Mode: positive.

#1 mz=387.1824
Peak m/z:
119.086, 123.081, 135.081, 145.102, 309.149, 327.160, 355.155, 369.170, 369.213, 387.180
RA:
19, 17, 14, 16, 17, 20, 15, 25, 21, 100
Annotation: Best ion formula, uncertain: C22H27O6+. This scan alone may not settle the call. Elutes at 4.6 min.

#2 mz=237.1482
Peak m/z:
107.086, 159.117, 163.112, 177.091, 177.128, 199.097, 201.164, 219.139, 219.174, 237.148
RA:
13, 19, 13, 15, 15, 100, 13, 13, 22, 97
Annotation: Mass differences fit H2O to 219.139, C2H4O2 to 177.128. Assigned ions: 177.128 C12H17O+, 177.091 C11H13O2+, 159.117 C12H15+, 107.086 C8H11+. Best ion formula, uncertain: C14H21O3+. Elutes at 4.7 min.

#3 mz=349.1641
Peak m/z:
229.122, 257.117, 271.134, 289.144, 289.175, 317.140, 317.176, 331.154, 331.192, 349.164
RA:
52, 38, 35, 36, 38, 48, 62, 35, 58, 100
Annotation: Reads as calcium adduct ion (CaC14H31NO4S+). Elutes at 4.7 min.

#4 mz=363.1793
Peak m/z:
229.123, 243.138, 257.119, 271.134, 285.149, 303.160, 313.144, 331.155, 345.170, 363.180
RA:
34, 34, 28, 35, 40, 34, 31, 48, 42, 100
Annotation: Mass differences fit H2O to 345.170, CH4O to 331.155, C2H4O2 to 303.160. Main product ions: 345.170 C20H25O5+, 331.155 C19H23O5+. Ion C20H27O6+, likely [M+H]+ of C20H26O6; structure open. Elutes at 4.7 min.

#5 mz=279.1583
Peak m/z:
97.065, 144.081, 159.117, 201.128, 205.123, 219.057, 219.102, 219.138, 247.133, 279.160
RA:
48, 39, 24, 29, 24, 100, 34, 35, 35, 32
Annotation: Mass differences fit CH4O to 247.133, C2H4O2 to 219.138. Composition C16H23O4+; not identified further. This scan alone may not settle the call. Elutes at 4.8 min.

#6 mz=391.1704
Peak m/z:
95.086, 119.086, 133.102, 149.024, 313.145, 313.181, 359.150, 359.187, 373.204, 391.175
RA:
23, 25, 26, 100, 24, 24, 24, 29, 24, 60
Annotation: By mass alone: 133.102 C10H13+, 119.086 C9H11+, 95.086 C7H11+. Elutes at 4.8 min.

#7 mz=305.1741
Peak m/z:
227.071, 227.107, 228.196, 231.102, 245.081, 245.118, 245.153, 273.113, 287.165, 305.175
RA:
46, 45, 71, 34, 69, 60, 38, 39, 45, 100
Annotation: Mass differences fit H2O to 287.165, C2H4O2 to 245.153. Fragment formulas: 287.165 C18H23O3+, 245.118 C15H17O3+, 227.107 C15H15O2+. Composition C18H25O4+; not identified further. Elutes at 4.8 min.

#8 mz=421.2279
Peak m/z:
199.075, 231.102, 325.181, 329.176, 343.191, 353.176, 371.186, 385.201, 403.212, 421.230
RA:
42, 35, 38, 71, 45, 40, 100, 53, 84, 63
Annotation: Unassigned. Elutes at 4.8 min.

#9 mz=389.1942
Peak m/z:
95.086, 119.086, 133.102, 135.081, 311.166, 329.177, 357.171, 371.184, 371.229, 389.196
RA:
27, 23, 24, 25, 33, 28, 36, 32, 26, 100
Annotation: Mass differences fit H2O to 371.184. Assigned ions: 357.171 C21H25O5+, 311.166 C20H23O3+. Ion C22H29O6+, likely [M+H]+ of C22H28O6; structure open. Elutes at 4.8 min.
Possible structures for C22H28O6 [M+H]+ (probability): Quassin, COC1=CC(C)C2CC3OC(=O)CC4C(C)=C(OC)C(=O)C(C2(C)C1=O)C34C 0.16 | something else 0.84

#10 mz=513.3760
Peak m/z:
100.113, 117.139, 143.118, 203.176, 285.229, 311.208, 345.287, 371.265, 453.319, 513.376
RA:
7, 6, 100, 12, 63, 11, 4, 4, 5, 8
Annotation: Best ion formula, uncertain: C25H49N6O5+. Another ion of the same compound would help confirm this. Elutes at 4.8 min.

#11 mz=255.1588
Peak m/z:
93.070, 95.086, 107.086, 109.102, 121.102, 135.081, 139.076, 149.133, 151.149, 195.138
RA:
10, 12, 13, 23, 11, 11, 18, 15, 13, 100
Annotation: Mass differences fit C2H4O2 to 195.138, C6H10O4 to 109.102. Assigned ions: 195.138 C12H19O2+, 149.133 C11H17+, 139.076 C8H11O2+, 109.102 C8H13+. Best ion formula, uncertain: C12H24NaO4+. Elutes at 4.8 min.

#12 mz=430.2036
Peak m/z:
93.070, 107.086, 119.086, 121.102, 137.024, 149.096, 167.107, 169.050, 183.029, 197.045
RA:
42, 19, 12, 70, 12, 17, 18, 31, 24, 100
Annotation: By mass alone: 121.102 C9H13+, 119.086 C9H11+, 107.086 C8H11+, 93.070 C7H9+. Elutes at 4.8 min.

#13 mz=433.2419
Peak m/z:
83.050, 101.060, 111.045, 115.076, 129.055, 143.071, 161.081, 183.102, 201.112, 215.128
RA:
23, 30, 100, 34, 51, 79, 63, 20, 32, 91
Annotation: Fragment formulas: 215.128 C11H19O4+, 161.081 C7H13O4+, 143.071 C7H11O3+, 111.045 C6H7O2+. Ion C21H37O9+, likely [M+H]+ of C21H36O9; structure open. Elutes at 4.9 min.

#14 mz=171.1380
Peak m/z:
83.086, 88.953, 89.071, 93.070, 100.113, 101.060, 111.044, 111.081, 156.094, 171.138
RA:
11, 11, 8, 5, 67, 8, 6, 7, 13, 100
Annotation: Peaks explained: 111.081 C7H11O+, 101.060 C5H9O2+, 93.070 C7H9+, 83.086 C6H11+. Ion C10H19O2+, likely [M+H]+ of C10H18O2; structure open. Elutes at 4.9 min.

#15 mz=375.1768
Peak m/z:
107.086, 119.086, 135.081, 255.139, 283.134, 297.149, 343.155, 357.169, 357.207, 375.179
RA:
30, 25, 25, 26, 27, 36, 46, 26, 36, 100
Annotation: Mass differences fit H2O to 357.169. Best ion formula, uncertain: C19H28NaO6+. This scan alone may not settle the call. Elutes at 4.9 min.

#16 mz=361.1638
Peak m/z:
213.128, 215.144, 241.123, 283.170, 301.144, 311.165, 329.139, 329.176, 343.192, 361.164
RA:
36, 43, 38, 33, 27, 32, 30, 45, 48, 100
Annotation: Mass differences fit CH4O to 329.139, C2H4O2 to 301.144. Fragment formulas: 283.170 C19H23O2+, 241.123 C16H17O2+, 215.144 C15H19O+, 213.128 C15H17O+. Composition C20H25O6+; not identified further. Elutes at 4.9 min.

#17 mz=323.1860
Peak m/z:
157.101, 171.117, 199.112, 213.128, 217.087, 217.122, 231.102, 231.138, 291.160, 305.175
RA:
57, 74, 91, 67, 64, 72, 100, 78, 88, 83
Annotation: Mass differences fit H2O to 305.175, CH4O to 291.160. Peaks explained: 305.175 C18H25O4+, 291.160 C17H23O4+. Best ion formula, uncertain: C18H27O5+. Elutes at 4.9 min.

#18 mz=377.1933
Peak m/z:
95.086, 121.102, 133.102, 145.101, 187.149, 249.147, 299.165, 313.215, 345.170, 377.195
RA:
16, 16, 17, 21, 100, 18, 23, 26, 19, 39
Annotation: Mass differences fit CH4O to 345.170. Best ion formula, uncertain: C19H30NaO6+. This scan alone may not settle the call. Elutes at 5.0 min.

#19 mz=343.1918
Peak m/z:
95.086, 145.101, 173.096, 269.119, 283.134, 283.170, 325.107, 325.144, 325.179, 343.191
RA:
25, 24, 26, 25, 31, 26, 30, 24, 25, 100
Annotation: Best ion formula, uncertain: C21H27O4+. May be an in-source fragment. Elutes at 5.0 min.

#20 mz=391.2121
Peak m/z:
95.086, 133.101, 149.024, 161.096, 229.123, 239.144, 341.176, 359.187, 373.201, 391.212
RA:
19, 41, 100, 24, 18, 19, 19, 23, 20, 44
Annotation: Mass differences fit H2O to 373.201, CH4O to 359.187. Peaks explained: 161.096 C11H13O+, 149.024 C8H5O3+, 133.101 C10H13+. [M+H]+ of C22H30O6; best candidate, uncertain: Neoquassin, COC1=CC(C)C2CC3OC(O)CC4C(C)=C(OC)C(=O)C(C2(C)C1=O)C34C. Elutes at 5.0 min.
Possible structures for C22H30O6 [M+H]+ (probability): Neoquassin, COC1=CC(C)C2CC3OC(O)CC4C(C)=C(OC)C(=O)C(C2(C)C1=O)C34C 0.53 | something else 0.47

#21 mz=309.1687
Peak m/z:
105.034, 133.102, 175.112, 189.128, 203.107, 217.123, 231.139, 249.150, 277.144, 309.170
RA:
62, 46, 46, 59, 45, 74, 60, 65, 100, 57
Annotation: Mass differences fit CH4O to 277.144, C2H4O2 to 249.150. Main product ions: 277.144 C16H21O4+, 217.123 C14H17O2+. Best ion formula, uncertain: C17H25O5+. Elutes at 5.1 min.

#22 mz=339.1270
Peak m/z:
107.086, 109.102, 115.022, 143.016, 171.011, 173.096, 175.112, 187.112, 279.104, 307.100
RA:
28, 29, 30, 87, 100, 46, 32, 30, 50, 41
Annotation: By mass alone: 109.102 C8H13+, 107.086 C8H11+. Elutes at 5.1 min.

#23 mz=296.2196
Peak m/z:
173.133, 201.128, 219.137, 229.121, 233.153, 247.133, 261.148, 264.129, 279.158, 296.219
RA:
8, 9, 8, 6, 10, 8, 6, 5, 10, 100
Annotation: No annotation. Elutes at 5.1 min.

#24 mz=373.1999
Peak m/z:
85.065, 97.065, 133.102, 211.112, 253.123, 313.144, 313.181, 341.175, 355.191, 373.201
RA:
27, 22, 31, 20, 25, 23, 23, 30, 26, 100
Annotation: Mass differences fit H2O to 355.191, CH4O to 341.175, C2H4O2 to 313.181. Fragment formulas: 341.175 C21H25O4+, 133.102 C10H13+. Best ion formula, uncertain: C22H29O5+. Elutes at 5.1 min.

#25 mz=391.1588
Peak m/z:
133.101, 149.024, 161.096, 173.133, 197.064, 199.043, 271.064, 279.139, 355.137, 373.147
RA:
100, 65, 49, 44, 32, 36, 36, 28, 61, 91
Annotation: Tentative formulas, best first: C21H27O5S+ (100% of fragment height). Under C21H27O5S+: peaks explained: 373.147 C21H25O4S+, 133.101 C10H13+. Elutes at 5.2 min.

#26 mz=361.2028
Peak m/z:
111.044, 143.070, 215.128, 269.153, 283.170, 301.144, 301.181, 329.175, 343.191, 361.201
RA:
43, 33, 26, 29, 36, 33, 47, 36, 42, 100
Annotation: Peaks explained: 301.181 C19H25O3+, 111.044 C6H7O2+. Ion C21H29O5+, likely [M+H]+ of C21H28O5; structure open. Elutes at 5.2 min.
Possible structures for C21H28O5 [M+H]+ (probability): Cortisone, CC12CCC(=O)C=C1CCC1C2C(=O)CC2(C)C1CCC2(O)C(=O)CO 0.25 | something else 0.75

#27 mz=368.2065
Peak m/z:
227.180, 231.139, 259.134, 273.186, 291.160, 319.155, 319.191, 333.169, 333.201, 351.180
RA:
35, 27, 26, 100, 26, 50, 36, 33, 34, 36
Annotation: Mass differences fit NH3 to 351.180, H2O + NH3 to 333.169. Fragment formulas: 351.180 C19H27O6+, 319.155 C18H23O5+, 273.186 C18H25O2+. Ion C19H30NO6+, likely [M+NH4]+ of C19H26O6; structure open. Elutes at 5.2 min.

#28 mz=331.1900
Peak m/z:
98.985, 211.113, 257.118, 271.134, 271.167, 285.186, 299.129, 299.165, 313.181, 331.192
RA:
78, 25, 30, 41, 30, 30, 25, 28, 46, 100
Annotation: Mass differences fit H2O to 313.181, CH4O to 299.165, CH2O2 to 285.186. Fragment formulas: 313.181 C20H25O3+, 285.186 C19H25O2+, 271.134 C17H19O3+, 257.118 C16H17O3+. Composition C20H27O4+; not identified further. Elutes at 5.2 min.

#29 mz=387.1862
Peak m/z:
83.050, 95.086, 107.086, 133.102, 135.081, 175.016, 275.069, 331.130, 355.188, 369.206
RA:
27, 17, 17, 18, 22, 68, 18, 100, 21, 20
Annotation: By mass alone: 133.102 C10H13+, 107.086 C8H11+, 95.086 C7H11+, 83.050 C5H7O+. Elutes at 5.2 min.

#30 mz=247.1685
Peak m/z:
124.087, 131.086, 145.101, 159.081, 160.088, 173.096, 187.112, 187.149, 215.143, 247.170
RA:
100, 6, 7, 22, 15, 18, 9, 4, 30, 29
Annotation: Mass differences fit CH4O to 215.143. Composition C16H23O2+; not identified further. Elutes at 5.2 min.

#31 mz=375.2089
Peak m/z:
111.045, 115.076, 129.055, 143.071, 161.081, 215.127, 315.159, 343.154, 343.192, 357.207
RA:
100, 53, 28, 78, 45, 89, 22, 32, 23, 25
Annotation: No confident match or formula. Elutes at 5.2 min.

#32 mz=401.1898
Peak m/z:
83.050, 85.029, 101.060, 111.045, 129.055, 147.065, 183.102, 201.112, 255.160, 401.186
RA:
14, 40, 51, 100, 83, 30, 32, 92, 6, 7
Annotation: By mass alone: 101.060 C5H9O2+, 85.029 C4H5O2+, 83.050 C5H7O+. Elutes at 5.2 min.

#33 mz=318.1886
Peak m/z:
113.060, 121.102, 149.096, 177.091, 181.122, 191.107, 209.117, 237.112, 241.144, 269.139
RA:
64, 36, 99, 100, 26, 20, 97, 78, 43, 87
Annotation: By mass alone: 121.102 C9H13+. Elutes at 5.3 min.

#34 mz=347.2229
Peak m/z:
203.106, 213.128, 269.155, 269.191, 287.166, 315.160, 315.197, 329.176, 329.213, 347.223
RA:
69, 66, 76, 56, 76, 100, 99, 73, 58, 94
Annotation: Mass differences fit H2O to 329.213, CH4O to 315.197. Composition C21H31O4+; not identified further. Elutes at 5.3 min.

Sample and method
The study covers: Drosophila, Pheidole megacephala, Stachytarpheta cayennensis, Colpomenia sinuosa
Acquired on: Q Exactive
Preparation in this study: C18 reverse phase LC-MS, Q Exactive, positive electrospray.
Extract: methanol (100%)
Latitude and longitude as deposited: 21.63 N, 158.04 W
Method: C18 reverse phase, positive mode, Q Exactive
Material: seawater dissolved organic matter
Dataset: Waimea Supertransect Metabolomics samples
